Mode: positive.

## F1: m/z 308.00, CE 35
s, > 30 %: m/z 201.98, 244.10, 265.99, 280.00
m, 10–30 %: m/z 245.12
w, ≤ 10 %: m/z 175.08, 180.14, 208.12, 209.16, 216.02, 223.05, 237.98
Reads as inorganic or metal-containing ion. This scan alone may not settle the call. Retention time: 139 s.

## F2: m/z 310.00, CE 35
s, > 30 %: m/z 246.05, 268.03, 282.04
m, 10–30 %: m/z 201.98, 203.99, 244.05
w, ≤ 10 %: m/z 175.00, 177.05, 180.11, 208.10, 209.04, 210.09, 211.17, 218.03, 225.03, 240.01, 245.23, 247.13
Reads as inorganic or metal-containing ion. This scan alone may not settle the call. Retention time: 137 s.

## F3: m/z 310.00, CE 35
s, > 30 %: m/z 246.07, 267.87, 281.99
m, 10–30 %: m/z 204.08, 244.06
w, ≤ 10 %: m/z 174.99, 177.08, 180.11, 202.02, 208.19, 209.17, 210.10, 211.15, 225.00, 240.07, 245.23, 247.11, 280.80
Reads as inorganic or metal-containing ion. This scan alone may not settle the call. Retention time: 146 s.

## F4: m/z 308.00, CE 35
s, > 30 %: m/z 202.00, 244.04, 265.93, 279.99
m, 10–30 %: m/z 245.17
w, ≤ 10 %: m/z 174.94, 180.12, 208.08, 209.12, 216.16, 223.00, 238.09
Reads as inorganic or metal-containing ion. This scan alone may not settle the call. Retention time: 146 s.

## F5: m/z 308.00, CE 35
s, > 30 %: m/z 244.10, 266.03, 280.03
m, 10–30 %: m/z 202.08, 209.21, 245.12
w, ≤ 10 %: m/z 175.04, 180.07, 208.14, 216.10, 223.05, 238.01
Reads as inorganic or metal-containing ion. This scan alone may not settle the call. Retention time: 147 s.

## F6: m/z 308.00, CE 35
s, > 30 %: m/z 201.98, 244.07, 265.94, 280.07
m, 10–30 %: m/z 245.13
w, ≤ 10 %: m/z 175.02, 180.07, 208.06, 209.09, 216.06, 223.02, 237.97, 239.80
Reads as inorganic or metal-containing ion. This scan alone may not settle the call. Retention time: 143 s.

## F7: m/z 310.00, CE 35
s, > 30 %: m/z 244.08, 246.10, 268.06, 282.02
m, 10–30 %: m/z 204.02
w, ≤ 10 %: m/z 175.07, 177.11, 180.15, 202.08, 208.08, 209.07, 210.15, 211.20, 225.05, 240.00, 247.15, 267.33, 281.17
Reads as inorganic or metal-containing ion. This scan alone may not settle the call. Retention time: 139 s.

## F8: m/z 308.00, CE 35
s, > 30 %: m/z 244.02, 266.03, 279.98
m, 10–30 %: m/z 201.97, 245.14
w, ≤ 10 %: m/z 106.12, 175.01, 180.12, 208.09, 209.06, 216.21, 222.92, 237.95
Reads as inorganic or metal-containing ion. This scan alone may not settle the call. Retention time: 137 s.

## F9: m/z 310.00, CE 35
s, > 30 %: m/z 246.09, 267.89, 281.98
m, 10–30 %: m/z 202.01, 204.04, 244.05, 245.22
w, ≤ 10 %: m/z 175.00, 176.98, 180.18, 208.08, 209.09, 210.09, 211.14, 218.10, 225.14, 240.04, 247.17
Reads as inorganic or metal-containing ion. This scan alone may not settle the call. Retention time: 148 s.

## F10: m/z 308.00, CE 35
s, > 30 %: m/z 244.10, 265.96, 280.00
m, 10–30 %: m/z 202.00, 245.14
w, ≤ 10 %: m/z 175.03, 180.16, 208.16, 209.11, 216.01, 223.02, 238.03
Reads as inorganic or metal-containing ion. This scan alone may not settle the call. Retention time: 140 s.

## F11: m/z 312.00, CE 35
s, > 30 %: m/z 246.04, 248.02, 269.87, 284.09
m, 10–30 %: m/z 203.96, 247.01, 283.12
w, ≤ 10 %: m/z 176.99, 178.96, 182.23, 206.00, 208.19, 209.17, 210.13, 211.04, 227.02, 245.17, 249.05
Reads as inorganic or metal-containing ion. This scan alone may not settle the call. Retention time: 141 s.

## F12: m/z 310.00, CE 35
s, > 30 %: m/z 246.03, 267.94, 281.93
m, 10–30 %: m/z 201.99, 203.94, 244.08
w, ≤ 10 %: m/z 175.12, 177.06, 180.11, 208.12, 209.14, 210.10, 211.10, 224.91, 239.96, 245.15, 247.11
Reads as inorganic or metal-containing ion. This scan alone may not settle the call. Retention time: 142 s.

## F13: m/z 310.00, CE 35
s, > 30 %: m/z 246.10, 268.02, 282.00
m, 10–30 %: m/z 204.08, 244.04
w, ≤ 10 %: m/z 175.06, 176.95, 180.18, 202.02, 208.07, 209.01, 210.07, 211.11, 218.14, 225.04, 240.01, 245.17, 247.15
Reads as inorganic or metal-containing ion. This scan alone may not settle the call. Retention time: 149 s.

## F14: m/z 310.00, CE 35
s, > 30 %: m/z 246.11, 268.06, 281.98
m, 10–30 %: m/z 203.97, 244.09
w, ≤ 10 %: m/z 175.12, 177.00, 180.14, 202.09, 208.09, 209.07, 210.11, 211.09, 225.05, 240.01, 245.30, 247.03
Reads as inorganic or metal-containing ion. This scan alone may not settle the call. Retention time: 143 s.

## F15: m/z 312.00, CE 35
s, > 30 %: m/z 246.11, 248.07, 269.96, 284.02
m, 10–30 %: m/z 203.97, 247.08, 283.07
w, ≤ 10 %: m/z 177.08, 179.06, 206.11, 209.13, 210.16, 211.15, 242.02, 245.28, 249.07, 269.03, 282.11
Reads as inorganic or metal-containing ion. This scan alone may not settle the call. Retention time: 144 s.

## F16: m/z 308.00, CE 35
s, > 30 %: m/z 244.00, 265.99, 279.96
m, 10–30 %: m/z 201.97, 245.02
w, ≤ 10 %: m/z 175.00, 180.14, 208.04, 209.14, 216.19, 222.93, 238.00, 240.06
Reads as inorganic or metal-containing ion. This scan alone may not settle the call. Retention time: 142 s.

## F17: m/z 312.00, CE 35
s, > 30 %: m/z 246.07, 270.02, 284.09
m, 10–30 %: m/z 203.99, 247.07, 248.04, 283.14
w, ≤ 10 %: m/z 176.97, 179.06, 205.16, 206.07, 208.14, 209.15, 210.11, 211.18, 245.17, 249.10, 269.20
Reads as inorganic or metal-containing ion. This scan alone may not settle the call. Retention time: 149 s.

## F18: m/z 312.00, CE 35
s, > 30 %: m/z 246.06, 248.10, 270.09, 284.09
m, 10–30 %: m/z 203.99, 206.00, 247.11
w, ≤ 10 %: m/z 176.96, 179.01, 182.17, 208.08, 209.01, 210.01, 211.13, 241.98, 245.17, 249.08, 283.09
Reads as inorganic or metal-containing ion. This scan alone may not settle the call. Retention time: 145 s.

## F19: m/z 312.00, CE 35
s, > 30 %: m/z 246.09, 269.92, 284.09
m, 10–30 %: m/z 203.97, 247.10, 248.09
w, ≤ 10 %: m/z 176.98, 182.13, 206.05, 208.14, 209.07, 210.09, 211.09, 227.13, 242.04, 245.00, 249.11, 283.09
Reads as inorganic or metal-containing ion. This scan alone may not settle the call. Retention time: 138 s.

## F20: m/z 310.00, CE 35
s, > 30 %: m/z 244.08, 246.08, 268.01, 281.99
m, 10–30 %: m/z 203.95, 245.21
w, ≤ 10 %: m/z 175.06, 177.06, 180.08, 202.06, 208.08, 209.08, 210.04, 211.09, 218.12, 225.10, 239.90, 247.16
Reads as inorganic or metal-containing ion. This scan alone may not settle the call. Retention time: 145 s.

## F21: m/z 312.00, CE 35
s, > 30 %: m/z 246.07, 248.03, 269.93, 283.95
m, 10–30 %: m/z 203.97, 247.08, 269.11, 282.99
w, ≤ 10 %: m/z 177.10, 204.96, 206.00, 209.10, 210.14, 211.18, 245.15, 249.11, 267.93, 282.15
Reads as inorganic or metal-containing ion. This scan alone may not settle the call. Retention time: 142 s.

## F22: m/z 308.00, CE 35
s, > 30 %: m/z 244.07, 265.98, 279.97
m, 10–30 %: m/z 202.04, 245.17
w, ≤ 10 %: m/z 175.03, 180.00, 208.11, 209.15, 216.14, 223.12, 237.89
Reads as inorganic or metal-containing ion. This scan alone may not settle the call. Retention time: 149 s.

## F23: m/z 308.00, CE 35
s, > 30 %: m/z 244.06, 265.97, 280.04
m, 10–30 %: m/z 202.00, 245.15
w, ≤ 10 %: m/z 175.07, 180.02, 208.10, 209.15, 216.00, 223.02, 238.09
Reads as inorganic or metal-containing ion. This scan alone may not settle the call. Retention time: 144 s.

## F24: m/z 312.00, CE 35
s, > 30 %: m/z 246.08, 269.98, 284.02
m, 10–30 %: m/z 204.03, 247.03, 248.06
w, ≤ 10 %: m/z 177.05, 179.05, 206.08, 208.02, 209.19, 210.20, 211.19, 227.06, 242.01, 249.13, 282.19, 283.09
Reads as inorganic or metal-containing ion. This scan alone may not settle the call. Retention time: 148 s.

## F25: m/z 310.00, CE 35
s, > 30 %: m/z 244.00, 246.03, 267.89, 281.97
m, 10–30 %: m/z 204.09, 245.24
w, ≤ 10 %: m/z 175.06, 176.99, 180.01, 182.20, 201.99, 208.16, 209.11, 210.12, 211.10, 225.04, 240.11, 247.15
Reads as inorganic or metal-containing ion. This scan alone may not settle the call. Retention time: 140 s.

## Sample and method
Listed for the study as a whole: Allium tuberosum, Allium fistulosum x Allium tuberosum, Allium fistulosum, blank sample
Instrument: LTQ-FT (Thermo Fisher Scientific)
This injection: organism: Allium fistulosum x Allium tuberosum; tissue: leaf; cultivar: Nakamidori
Project: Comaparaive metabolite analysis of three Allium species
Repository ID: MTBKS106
